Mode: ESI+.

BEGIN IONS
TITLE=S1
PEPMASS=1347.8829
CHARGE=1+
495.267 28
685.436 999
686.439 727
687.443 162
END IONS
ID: The ion is C84H126NaO8P2+. This ion alone may not settle the call. Some main peaks are unassigned, so the spectrum may be mixed. It comes off at 350 s.

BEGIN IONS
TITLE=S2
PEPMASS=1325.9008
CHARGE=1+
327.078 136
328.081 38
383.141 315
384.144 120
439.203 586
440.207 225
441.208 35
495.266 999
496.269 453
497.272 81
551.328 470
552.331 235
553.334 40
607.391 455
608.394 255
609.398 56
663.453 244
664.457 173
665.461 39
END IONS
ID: Likely Tris(2,4-di-tert-butylphenyl)phosphate, CC(C)(C)c1ccc(OP(=O)(Oc2ccc(C(C)(C)C)cc2C(C)(C)C)Oc2ccc(C(C)(C)C)cc2C(C)(C)C)c(C(C)(C)C)c1 (C42H63O4P, [2M+H]+). Class: Organic phosphoric acids and derivatives. This ion alone may not settle the call. (p = 0.77). It comes off at 353 s.

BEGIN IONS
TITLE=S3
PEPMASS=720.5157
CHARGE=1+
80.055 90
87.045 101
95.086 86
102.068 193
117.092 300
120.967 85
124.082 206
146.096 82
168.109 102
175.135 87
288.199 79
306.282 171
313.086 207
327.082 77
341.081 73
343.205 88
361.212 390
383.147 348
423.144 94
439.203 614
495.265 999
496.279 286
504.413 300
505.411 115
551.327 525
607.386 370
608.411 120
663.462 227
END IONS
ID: Small ions: 146.096 C10H12N+, 95.086 C7H11+, 87.045 C4H7O2+. It comes off at 354 s.

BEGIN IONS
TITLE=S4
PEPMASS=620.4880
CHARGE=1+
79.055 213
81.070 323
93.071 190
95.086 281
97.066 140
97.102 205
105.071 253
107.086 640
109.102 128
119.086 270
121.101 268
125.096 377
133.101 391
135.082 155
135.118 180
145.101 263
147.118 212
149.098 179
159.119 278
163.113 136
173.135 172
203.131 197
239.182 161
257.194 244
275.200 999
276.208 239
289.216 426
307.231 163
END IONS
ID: Assigned ions: 289.216 C19H29O2+, 275.200 C18H27O2+, 133.101 C10H13+, 107.086 C8H11+. Best ion formula, uncertain: C37H66NO6+. (p = 0.56). It comes off at 355 s.

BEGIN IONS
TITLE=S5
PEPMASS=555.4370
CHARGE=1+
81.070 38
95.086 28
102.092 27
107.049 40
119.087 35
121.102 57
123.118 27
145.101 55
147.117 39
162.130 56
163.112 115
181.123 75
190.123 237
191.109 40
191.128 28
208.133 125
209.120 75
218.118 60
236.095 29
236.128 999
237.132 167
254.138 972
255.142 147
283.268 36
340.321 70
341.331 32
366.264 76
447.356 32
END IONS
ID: Best ion formula, uncertain: C31H59N2O6+. (p = 0.57). It comes off at 356 s.

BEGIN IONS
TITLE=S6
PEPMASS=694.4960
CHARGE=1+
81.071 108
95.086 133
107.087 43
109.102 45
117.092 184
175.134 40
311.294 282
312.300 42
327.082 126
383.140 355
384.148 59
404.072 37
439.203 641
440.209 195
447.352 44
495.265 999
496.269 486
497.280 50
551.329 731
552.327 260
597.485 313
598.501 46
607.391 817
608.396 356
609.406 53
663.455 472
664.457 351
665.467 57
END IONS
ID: Candidate ion formulas, none certain: C36H74NO7P2+, score 0.09. Precursor loses CH5N to 663.455. Small ions: 81.071 C6H9+. It comes off at 357 s.

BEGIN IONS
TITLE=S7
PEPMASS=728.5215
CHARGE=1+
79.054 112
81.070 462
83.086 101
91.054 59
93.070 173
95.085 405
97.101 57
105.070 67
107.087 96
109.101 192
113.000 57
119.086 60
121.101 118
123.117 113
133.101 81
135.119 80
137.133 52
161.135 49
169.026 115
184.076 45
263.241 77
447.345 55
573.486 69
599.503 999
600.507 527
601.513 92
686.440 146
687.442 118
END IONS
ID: Main product ions: 599.503 C39H67O4+, 95.085 C7H11+, 81.070 C6H9+. Likely CCCCCC=CCC=CCCCCCCCC(=O)OCC(COP(=O)(O)OC)OC(=O)CCCCCCCC=CCC=CCCCCC or a close isomer (C40H71O8P, [M+NH4]+). (p = 0.72). It comes off at 358 s.
Chance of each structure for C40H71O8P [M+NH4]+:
- CCCCCC=CCC=CCCCCCCCC(=O)OCC(COP(=O)(O)OC)OC(=O)CCCCCCCC=CCC=CCCCCC (0.72)
- CCC=CCC=CCC=CCCCCCCCCCC(=O)OC(COC(=O)CCCCCCCC=CCCCCCC)COP(=O)(O)OC (0.03)
- something else (0.25)

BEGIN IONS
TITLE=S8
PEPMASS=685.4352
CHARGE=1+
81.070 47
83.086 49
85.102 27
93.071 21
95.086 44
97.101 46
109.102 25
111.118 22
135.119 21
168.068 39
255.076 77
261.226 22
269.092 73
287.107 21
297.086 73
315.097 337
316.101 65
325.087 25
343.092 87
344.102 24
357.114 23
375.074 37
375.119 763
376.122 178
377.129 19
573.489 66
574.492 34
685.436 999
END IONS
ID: The ion is C42H63NaO4P+. This ion alone may not settle the call. It comes off at 360 s.

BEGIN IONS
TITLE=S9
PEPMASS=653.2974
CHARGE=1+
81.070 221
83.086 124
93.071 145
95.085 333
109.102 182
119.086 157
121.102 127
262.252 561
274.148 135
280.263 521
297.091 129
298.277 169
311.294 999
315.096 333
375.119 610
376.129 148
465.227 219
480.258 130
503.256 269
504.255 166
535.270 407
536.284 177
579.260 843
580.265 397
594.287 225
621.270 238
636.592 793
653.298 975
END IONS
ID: Best ion formula, uncertain: C37H41N4O7+. This scan alone may not settle the call. It comes off at 360 s.

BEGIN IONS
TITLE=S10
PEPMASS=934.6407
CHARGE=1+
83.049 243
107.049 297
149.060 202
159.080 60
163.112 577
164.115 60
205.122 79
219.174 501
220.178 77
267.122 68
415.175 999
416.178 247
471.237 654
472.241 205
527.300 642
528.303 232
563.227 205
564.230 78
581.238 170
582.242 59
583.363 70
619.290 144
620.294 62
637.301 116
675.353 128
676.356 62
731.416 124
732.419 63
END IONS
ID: Peaks explained: 471.237 C27H35O7+, 415.175 C23H27O7+. Likely CC(C)(C)c1cc(CCC(=O)OCC(CO)(COC(=O)CCc2cc(C(C)(C)C)c(O)c(C(C)(C)C)c2)COC(=O)CCc2cc(C(C)(C)C)c(O)c(C(C)(C)C)c2)cc(C(C)(C)C)c1O (C56H84O10, [M+NH4]+). (p = 0.75). It comes off at 361 s.
Chance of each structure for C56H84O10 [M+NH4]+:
- CC(C)(C)c1cc(CCC(=O)OCC(CO)(COC(=O)CCc2cc(C(C)(C)C)c(O)c(C(C)(C)C)c2)COC(=O)CCc2cc(C(C)(C)C)c(O)c(C(C)(C)C)c2)cc(C(C)(C)C)c1O (0.75)
- something else (0.25)

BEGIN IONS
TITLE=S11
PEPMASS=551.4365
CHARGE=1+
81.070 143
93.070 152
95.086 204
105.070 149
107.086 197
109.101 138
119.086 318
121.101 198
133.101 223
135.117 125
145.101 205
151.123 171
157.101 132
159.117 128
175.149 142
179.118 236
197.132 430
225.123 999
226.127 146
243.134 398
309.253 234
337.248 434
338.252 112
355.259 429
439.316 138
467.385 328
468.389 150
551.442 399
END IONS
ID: Small ions: 145.101 C11H13+, 133.101 C10H13+, 119.086 C9H11+. It comes off at 362 s.

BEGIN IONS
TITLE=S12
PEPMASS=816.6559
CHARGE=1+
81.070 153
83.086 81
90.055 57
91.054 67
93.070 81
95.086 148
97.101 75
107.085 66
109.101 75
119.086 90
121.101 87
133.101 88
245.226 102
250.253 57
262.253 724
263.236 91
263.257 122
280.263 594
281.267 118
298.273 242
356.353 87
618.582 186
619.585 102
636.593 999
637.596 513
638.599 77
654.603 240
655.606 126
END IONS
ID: Likely formula C46H89NO10 ([M+H]+, ion C46H90NO10+). (p = 0.85). It comes off at 363 s.

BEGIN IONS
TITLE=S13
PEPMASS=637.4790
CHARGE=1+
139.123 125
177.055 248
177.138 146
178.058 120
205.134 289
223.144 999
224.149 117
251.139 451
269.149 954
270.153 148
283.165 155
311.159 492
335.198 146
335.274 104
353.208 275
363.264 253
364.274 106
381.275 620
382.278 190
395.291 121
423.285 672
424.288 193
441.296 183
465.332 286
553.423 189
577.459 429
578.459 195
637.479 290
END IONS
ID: Candidate ion formulas, none certain: C36H65N2O7+, score 0.53. Under C36H65N2O7+: main product ions: 269.149 C13H21N2O4+, 223.144 C12H19N2O2+. Precursor loses C2H4O2 to 577.459. It comes off at 364 s.

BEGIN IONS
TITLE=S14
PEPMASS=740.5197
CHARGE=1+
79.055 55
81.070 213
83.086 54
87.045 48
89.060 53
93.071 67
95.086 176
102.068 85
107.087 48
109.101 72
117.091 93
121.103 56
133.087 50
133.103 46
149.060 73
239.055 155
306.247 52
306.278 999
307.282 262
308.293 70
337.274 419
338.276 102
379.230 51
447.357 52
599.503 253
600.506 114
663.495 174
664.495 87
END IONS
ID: Probably PE 36:4, C41H74NO8P, as [M+H]+. (p = 0.75). It comes off at 364 s.

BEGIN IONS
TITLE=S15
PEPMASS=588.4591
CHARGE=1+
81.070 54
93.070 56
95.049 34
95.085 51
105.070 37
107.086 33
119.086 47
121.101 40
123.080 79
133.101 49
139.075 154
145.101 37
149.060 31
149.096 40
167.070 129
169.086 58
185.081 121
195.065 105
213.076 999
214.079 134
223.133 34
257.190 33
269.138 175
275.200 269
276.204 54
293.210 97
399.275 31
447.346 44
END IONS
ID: Small ions: 123.080 C8H11O+, 93.070 C7H9+, 81.070 C6H9+. It comes off at 365 s.

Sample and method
Organism or sample type: Zea mays with Bacillus subtilis
Mass spectrometer: Q-Exactive
Preparation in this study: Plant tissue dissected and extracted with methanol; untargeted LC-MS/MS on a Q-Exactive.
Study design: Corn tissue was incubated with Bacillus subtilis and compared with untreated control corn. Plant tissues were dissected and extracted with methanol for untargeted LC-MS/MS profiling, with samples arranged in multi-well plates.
Treatment: Bacillus subtilis inoculation
Extract: methanol
Material: corn plant tissue
Study: Corn-Bacillus Interaction V
